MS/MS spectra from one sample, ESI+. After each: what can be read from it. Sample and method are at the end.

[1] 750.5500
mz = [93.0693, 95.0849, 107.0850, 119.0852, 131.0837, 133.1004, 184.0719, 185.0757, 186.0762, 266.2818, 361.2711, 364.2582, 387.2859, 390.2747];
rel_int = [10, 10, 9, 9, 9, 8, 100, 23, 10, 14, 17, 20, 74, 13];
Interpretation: Low-mass fragments fit 133.1004 C10H13+, 107.0850 C8H11+, 95.0849 C7H11+, 93.0693 C7H9+. No formula scored well. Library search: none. Elutes at 66.7 min.

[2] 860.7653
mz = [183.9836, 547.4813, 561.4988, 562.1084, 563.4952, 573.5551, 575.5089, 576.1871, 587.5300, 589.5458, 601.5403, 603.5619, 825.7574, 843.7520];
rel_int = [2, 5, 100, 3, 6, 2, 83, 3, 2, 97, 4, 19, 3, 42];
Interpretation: Composition C54H102NO6+; not identified further. This scan alone may not settle the call. Elutes at 66.8 min.

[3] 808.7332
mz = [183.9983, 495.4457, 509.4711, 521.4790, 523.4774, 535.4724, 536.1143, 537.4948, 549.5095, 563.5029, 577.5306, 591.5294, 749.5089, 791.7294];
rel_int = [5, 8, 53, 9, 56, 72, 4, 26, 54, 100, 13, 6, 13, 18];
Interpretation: Composition C50H98NO6+; not identified further. Elutes at 66.8 min.

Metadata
Organism: Homo sapiens
Mass spectrometer: LTQ Orbitrap Velos
Preparation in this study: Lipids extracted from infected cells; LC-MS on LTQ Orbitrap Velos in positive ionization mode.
Strain: 2B4
Treatment: icSARS-CoV delta ORF6 mutant infection
Method: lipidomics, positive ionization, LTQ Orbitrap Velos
Time: 36 h post-infection
Dose: MOI 5
Material: cells
Title: Lipidomics charactarization of SARS infected 2B4 cells positive ionization
MassIVE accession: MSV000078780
